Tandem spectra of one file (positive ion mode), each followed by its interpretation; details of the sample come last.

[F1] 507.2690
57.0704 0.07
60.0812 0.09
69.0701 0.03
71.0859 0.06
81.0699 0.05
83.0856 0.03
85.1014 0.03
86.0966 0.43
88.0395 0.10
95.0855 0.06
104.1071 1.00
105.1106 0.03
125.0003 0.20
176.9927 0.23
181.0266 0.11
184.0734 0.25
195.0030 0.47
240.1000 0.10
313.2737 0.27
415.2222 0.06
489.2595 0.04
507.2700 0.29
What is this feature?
Small ions: 104.1071 C5H14NO+, 95.0855 C7H11+, 88.0395 C3H6NO2+, 86.0966 C5H12N+, 81.0699 C6H9+, 71.0859 C5H11+, 60.0812 C3H10N+, 57.0704 C4H9+. Possible markers: 104.1071 (choline). Retention time: 6.6 min.

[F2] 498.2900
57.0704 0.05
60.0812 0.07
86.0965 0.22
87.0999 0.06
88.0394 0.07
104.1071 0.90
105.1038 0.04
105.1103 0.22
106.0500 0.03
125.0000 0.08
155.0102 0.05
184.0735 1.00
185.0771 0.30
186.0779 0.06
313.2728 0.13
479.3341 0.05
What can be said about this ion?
Small ions: 104.1071 C5H14NO+, 88.0394 C3H6NO2+, 86.0965 C5H12N+, 60.0812 C3H10N+. Possible markers: 104.1071 (choline). Retention time: 6.6 min.

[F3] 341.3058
55.0547 0.16 "C4H7+"
57.0341 0.21 "C3H5O+"
57.0704 0.52 "C4H9+"
67.0546 0.14 "C5H7+"
69.0702 0.27 "C5H9+"
70.0737 0.06
71.0859 0.31 "C5H11+"
81.0702 0.20 "C6H9+"
82.0736 0.04
83.0858 0.33 "C6H11+"
85.1015 0.27 "C6H13+"
95.0856 0.32 "C7H11+"
96.0891 0.06
97.1014 0.18 "C7H13+"
109.1013 0.19 "C8H13+"
110.1054 0.03
111.1169 0.05 "C8H15+"
121.1016 0.04 "C9H13+"
123.1171 0.07 "C9H15+"
265.9153 0.03
285.2782 0.04 "C18H37O2+"
341.3055 1.00 "precursor"
Best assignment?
Likely the lipid MG 18:0 (C21H42O4, [M+H-H2O]+). Retention time: 6.6 min.

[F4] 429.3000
62.9975 0.05
85.0286 0.77 "C4H5O2+"
169.0251 0.20
176.9852 0.07
236.9576 0.07
429.2991 1.00 "precursor"
What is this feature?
Ion formula probably C27H41O4+. Retention time: 6.7 min.

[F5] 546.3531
57.0340 0.03
57.0703 0.10 "C4H9+"
69.0704 0.02
71.0859 0.09 "C5H11+"
85.1014 0.05 "C6H13+"
86.0966 0.48 "C5H12N+"
95.0858 0.03
104.1071 1.00 "C5H14NO+"
105.1104 0.04
109.1016 0.03
146.9820 0.85 "C2H5NaO4P+"
184.0738 0.18
240.1445 0.02
341.3050 0.30 "C21H41O3+"
455.1881 0.03
464.9156 0.02
473.1994 0.19
486.2682 0.04
487.2805 0.58 "C23H45NaO7P+"
488.2799 0.09
535.2792 0.03
546.3517 0.14 "precursor"
Identity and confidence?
Likely formula C26H54NO7P ([M+Na]+, ion C26H54NNaO7P+). Class: Glycerophospholipids. Retention time: 6.7 min.

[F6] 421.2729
57.0705 0.16 "C4H9+"
71.0859 0.20 "C5H11+"
95.0855 0.20 "C7H11+"
97.1015 0.05 "C7H13+"
98.9842 0.30 "H4O4P+"
119.9369 0.05
155.0107 1.00 "C3H8O5P+"
156.1199 0.04
183.0416 0.18 "C5H12O5P+"
Identity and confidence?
Ion formula probably C21H42O6P+. Retention time: 6.8 min.
Structure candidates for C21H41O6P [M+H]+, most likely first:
- CPA(18:0/0:0), CCCCCCCCCCCCCCCCCC(=O)OCC1COP(=O)(O)O1: 41%
- other: 59%

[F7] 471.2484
55.0547 0.02 "C4H7+"
67.0544 0.05 "C5H7+"
69.0704 0.02 "C5H9+"
81.0702 0.09 "C6H9+"
83.0856 0.02
93.0702 0.02 "C7H9+"
95.0854 0.10 "C7H11+"
97.1011 0.02
107.0856 0.02 "C8H11+"
109.1014 0.01
121.1011 0.01
123.1170 0.02 "C9H15+"
134.9819 0.53 "CH5NaO4P+"
176.9928 0.05 "C3H7NaO5P+"
209.0183 0.08 "C4H11NaO6P+"
337.2740 0.15 "C21H37O3+"
359.2563 0.03 "C21H36NaO3+"
377.2668 0.07 "C21H38NaO4+"
434.3749 0.01
439.2210 0.03 "C21H37NaO6P+"
453.2390 0.05 "C22H39NaO6P+"
471.2487 1.00 "precursor"
Identity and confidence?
Tentatively CCCCCC=CCC=CCCCCCCCC(=O)OCC(O)COP(=O)(O)OC or a related isomer (C22H41O7P, [M+Na]+). Class: Glycerophospholipids. Retention time: 6.8 min.
Structure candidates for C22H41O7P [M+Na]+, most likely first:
- CCCCCC=CCC=CCCCCCCCC(=O)OCC(O)COP(=O)(O)OC: 54%
- CCCCCC=CCC=CCCCCCCCC(=O)OC(CO)COP(=O)(O)OC (in silico): 6%
- other: 40%

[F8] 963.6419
57.0706 0.02
62.0605 0.25 "C2H8NO+"
70.0654 0.03
71.0858 0.03
72.0813 0.02
83.0855 0.02
84.0812 0.02
86.0966 0.08 "C5H12N+"
120.0815 0.02
129.1026 0.03
155.0107 0.04
216.0647 0.02
310.3102 0.08 "C20H40NO+"
341.3056 1.00 "C21H41O3+"
342.3072 0.12
421.2703 0.03
464.3152 0.18
482.3253 0.20
What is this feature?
Ion formula probably C46H97N2O14P2+. Class: Glycerophospholipids. Retention time: 6.8 min.

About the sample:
Organism or sample type: Mus musculus
Instrument: Q Exactive
Method: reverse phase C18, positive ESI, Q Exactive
Extract: methanol-water (1:1)
Study: ABX 3D Mouse Plates 1-16
